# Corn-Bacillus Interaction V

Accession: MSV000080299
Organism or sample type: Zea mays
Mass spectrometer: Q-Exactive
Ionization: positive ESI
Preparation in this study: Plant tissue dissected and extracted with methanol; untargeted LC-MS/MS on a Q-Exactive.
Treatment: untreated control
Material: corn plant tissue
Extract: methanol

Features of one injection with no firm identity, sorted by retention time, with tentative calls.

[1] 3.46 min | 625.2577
201.0547 100 C12H9O3+
121.0648 66 C8H9O+
488.1698 64 C28H26NO7+
323.0912 60 C19H15O5+
460.1757 50 C27H26NO6+
489.1744 26
297.1124 25 C18H17O4+
282.0930 18 C20H12NO+
265.0857 17 C17H13O3+
364.1176 16 C21H18NO5+
Identity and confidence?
[M+H]+ of C36H36N2O8; a weak lead is Cannabisin D, COc1cc(C2c3cc(O)c(OC)cc3C=C(C(=O)NCCc3ccc(O)cc3)C2C(=O)NCCc2ccc(O)cc2)ccc1O or something close to it.
Ranked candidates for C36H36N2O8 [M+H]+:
  Cannabisin D, COc1cc(C2c3cc(O)c(OC)cc3C=C(C(=O)NCCc3ccc(O)cc3)C2C(=O)NCCc2ccc(O)cc2)ccc1O (32%)
  COc1cc(C2c3cc(O)c(OC)cc3C(=CC(=O)NCCc3ccc(O)cc3)C2C(=O)NCCc2ccc(O)cc2)ccc1O (8%)
  Grossamide or its isomer, COc1cc(C2Oc3c(OC)cc(C=CC(=O)NCCc4ccc(O)cc4)cc3C2C(=O)NCCc2ccc(O)cc2)ccc1O (6%)
  Heliotropamide, COc1cc(C=C2C(=O)N(CCc3ccc(O)cc3)C(c3ccc(O)c(OC)c3)C2C(=O)NCCc2ccc(O)cc2)ccc1O (3%)
  COc1cc(C=C(C(=O)NCCc2ccc(O)cc2)C(=Cc2ccc(O)c(OC)c2)C(=O)NCCc2ccc(O)cc2)ccc1O (3%)
  other (48%)

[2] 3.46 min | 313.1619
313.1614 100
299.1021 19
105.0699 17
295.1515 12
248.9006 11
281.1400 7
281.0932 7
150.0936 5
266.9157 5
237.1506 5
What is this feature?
Precursor loses H2O to 295.1515. Low-mass fragments fit 105.0699 C8H9+.

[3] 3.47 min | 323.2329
323.2329 100 precursor
86.0966 22 C5H12N+
91.0543 12 C7H7+
233.1652 10 C14H21N2O+ (C4H10O2 lost)
165.1047 8
152.0948 5 C8H12N2O+•
149.1076 4 C9H13N2+
291.2081 4 C17H27N2O2+ (CH4O lost)
151.0888 4
166.1117 3
Which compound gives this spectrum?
Ion formula probably C18H31N2O3+.

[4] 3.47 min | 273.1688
191.1067 100 C12H15O2+ (C2H10O3 lost)
259.1539 91 C13H23O5+ (CH2 lost)
227.1281 89 C12H19O4+ (C2H6O lost)
121.1013 83
163.1120 82 C11H15O+
145.1013 65 C11H13+
173.0963 50 C12H13O+
232.9282 41
135.1170 40 C10H15+
149.0964 35 C10H13O+
Annotation?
C14H25O5+; most likely C14H24O5 as [M+H]+. No structure assigned.

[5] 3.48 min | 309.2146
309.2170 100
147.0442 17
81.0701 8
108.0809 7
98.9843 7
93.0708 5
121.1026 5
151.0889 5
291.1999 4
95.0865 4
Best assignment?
Low-mass fragments fit 108.0809 C7H10N+, 95.0865 C7H11+, 93.0708 C7H9+, 81.0701 C6H9+.

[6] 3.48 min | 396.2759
396.2750 100 precursor
254.1750 65 C14H24NO3+
244.1546 24 C12H22NO4+
210.1492 18 C12H20NO2+
380.2591 15
198.1492 13 C11H20NO2+
112.0770 13
196.1363 12
85.0287 11 C4H5O2+
127.0405 11
Which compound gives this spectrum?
Ion formula probably C22H38NO5+.
Ranked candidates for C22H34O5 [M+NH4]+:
  Pleuromutilin, C=CC1(C)CC(OC(=O)CO)C2(C)C(C)CCC3(CCC(=O)C32)C(C)C1O (10%)
  other (90%)

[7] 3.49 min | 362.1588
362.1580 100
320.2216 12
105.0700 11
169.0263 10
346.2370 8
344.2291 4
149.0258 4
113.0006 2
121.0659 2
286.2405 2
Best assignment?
Low-mass fragments fit 105.0700 C8H9+.

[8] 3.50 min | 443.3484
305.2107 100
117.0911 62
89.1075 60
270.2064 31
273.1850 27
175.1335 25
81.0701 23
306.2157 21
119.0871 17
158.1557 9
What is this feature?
Tentative formulas, best first: C24H47N2O5+ 0.68. Assuming C24H47N2O5+: assigned ions: 270.2064 C15H28NO3+, 175.1335 C9H19O3+, 117.0911 C6H13O2+, 89.1075 C4H13N2+, 81.0701 C6H9+.
